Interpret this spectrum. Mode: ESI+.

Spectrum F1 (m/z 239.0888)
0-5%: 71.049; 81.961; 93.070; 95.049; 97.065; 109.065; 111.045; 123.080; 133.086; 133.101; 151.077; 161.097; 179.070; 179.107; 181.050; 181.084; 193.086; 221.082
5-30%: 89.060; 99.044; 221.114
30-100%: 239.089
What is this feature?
Ion C10H16NaO5+, likely [M+Na]+ of C10H16O5; structure open. A better scan would help confirm this. Confidence 0.86. tR 2.0 min.

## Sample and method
Sample origin: Homo sapiens
Acquired on: Q Exactive
Study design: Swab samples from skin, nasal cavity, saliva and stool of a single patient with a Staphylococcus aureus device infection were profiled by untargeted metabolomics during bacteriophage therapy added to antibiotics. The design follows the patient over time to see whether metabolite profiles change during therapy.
Run details: treatment: bacteriophage therapy with antibiotics; clinical group: Staphylococcus aureus device infection; time: day 1; material: skin swab; method: C18 reverse phase, positive ESI, Q Exactive; extract: ethanol-water (1:1)
Title: Bacteriophage
Accession: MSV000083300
